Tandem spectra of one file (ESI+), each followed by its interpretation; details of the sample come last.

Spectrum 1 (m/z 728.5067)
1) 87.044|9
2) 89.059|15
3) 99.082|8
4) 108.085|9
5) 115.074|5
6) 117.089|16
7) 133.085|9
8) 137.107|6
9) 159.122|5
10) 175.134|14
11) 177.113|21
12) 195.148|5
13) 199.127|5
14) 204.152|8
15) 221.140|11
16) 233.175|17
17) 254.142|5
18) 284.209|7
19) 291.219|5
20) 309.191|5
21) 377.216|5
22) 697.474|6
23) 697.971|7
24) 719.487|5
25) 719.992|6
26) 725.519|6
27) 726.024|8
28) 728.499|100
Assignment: Small ions: 137.107 C8H13N2+, 89.059 C4H9O2+, 87.044 C4H7O2+. It comes off at 7.9 min.

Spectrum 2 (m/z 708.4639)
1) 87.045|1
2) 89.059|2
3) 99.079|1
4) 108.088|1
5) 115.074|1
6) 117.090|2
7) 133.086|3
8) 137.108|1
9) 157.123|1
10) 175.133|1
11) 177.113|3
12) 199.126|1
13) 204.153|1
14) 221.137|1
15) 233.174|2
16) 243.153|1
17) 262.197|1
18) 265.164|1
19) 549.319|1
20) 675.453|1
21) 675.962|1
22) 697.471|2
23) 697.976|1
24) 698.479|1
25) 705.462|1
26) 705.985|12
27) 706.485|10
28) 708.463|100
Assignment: Small ions: 137.108 C8H13N2+, 133.086 C6H13O3+. It comes off at 7.9 min.

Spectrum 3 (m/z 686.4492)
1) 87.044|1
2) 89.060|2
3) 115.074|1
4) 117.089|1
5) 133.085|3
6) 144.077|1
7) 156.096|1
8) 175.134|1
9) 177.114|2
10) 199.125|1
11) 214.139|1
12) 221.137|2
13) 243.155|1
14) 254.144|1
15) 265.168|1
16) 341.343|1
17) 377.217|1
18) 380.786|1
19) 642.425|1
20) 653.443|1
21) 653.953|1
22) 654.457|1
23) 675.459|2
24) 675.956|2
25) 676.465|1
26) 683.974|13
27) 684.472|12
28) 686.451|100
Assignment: Small ions: 133.085 C6H13O3+, 89.060 C4H9O2+. It comes off at 8.0 min.

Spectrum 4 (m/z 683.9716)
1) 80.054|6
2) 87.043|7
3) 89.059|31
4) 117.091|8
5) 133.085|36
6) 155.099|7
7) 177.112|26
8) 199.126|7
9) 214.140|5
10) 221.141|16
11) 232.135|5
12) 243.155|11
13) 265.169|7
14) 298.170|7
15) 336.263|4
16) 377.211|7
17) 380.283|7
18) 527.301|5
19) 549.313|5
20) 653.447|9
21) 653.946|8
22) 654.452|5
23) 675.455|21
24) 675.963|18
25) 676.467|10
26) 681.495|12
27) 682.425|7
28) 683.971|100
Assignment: Small ions: 117.091 C6H13O2+, 89.059 C4H9O2+. It comes off at 8.0 min.

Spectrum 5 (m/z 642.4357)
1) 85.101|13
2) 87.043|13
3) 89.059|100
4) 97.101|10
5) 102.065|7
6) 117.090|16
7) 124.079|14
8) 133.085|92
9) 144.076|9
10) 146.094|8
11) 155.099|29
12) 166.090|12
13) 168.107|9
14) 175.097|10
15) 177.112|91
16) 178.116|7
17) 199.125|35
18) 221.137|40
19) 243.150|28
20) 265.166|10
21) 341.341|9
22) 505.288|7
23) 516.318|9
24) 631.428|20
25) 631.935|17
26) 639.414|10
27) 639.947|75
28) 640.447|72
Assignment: Small ions: 144.076 C5H10N3O2+, 102.065 C3H8N3O+, 97.101 C7H13+, 89.059 C4H9O2+, 85.101 C6H13+. It comes off at 8.0 min.

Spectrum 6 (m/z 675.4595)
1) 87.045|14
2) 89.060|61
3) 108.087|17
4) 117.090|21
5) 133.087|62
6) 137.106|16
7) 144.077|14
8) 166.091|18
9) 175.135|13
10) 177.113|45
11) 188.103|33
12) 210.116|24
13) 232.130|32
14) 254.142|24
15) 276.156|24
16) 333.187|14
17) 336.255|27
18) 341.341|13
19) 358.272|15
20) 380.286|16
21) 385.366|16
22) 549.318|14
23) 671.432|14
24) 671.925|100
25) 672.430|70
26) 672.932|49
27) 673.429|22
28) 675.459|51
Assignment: Small ions: 89.060 C4H9O2+. It comes off at 7.9 min.

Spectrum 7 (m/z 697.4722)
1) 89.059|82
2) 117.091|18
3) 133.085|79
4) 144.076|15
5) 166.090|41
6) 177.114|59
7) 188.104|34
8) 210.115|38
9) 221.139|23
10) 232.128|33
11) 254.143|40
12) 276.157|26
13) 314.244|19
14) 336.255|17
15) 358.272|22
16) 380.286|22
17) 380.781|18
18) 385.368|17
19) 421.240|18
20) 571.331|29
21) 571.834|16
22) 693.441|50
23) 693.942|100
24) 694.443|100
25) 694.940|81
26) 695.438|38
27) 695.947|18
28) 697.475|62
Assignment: Small ions: 144.076 C5H10N3O2+, 89.059 C4H9O2+. It comes off at 7.9 min.

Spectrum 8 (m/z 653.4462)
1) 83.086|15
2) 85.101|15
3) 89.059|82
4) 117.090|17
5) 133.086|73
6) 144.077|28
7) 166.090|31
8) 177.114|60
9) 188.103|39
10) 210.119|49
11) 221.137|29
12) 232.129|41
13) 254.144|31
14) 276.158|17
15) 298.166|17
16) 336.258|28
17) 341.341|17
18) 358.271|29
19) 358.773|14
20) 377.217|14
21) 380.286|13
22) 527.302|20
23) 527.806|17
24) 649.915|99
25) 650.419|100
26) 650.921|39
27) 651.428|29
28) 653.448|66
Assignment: Small ions: 144.077 C5H10N3O2+, 133.086 C6H13O3+, 89.059 C4H9O2+, 85.101 C6H13+, 83.086 C6H11+. It comes off at 7.9 min.
